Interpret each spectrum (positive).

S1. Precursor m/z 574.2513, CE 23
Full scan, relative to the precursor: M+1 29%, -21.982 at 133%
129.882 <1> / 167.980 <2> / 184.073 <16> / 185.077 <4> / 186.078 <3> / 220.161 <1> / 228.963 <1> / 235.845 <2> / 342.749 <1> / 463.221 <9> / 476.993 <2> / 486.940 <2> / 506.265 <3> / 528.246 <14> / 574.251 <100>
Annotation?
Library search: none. Tentative formulas, best first: C30H37N3NaO7+ (score 0.43, explains 68%). Losses from the precursor: CH2O2 to 528.246. Retention 4.5 min.

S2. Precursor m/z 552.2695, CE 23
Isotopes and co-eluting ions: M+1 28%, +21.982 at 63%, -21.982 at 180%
83.933 <4> / 120.966 <6> / 122.090 <4> / 164.008 <52> [C2H8NNaO4P+] / 202.078 <30> / 228.960 <5> / 228.972 <7> / 318.192 <4> / 323.899 <4> / 387.070 <4> / 389.268 <5> [C24H37O4+] / 411.251 <43> / 463.222 <15> [C23H37NaO6P+ (C3H7NO2 lost)] / 506.264 <4> [C25H42NNaO6P+ (CH2O2 lost)] / 509.227 <100> [C24H39NaO8P+ (C2H5N lost)] / 552.269 <59> [C26H44NNaO8P+ precursor]
Which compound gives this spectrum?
Tentative composition C26H44NNaO8P+. Retention 4.4 min.

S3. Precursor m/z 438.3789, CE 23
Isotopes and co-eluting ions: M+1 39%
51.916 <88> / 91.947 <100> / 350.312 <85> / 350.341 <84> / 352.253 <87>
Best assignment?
The ion is C23H52NO6+. A better scan would help confirm this. Some main peaks are unassigned, so the spectrum may be mixed. Retention 4.5 min.

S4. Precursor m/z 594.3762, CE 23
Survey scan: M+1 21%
184.073 <100> [C5H15NO4P+] / 228.962 <4> / 411.249 <6> / 535.243 <9> / 594.376 <48> [C29H57NO9P+ precursor]
What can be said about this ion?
Tentatively the lipid PC 21:1;O (C29H56NO9P, [M+H]+). (p = 0.68). Retention 4.5 min.

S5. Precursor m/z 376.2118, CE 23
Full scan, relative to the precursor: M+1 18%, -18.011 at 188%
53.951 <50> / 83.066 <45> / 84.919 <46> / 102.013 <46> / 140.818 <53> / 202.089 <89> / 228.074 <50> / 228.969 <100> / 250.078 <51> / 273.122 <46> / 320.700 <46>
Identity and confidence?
Tentative composition C21H30NO5+. A better scan would help confirm this. Some main peaks are unassigned, so the spectrum may be mixed. Retention 4.5 min.

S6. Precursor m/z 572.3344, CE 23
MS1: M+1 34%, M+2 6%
184.073 <100> [C5H15NO4P+] / 572.334 <16> [C29H51NO8P+ precursor]
Identity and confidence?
Tentative composition C29H51NO8P+. (p = 0.52). Retention 4.4 min.

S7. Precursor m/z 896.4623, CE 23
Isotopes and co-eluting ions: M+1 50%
155.107 <12> [C9H15O2+] / 225.112 <91> [C12H17O4+] / 228.969 <12> / 249.751 <7> / 261.822 <7> / 312.825 <7> / 395.207 <100> [C21H31O7+] / 467.226 <11> [C34H29NO+•] / 637.322 <33> [C33H49O12+] / 807.418 <24> / 853.899 <7>
What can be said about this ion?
Tentative composition C45H70NO17+. Likely class: Carboxylic acids and derivatives. (p = 0.85). Retention 4.5 min.

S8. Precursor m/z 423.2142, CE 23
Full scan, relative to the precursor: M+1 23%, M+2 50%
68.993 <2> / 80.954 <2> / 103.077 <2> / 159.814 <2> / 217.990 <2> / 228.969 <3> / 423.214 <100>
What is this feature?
Tentative composition C24H32NaO5+. Another ion of the same compound would help confirm this. Retention 4.5 min.

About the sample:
Source: Homo sapiens
Instrument: Thermo Orbitrap Exploris 240
Sample metadata: material: cultured fibroblast cells; strain: HFF-hTERT fibroblasts; time: 24 hours post infection; treatment: HCMV infection (TB40/E-GFP); chromatography: Reversed phase; Phenomenex Kinetex C18 (100 x 2.1mm,2.6um)
Project: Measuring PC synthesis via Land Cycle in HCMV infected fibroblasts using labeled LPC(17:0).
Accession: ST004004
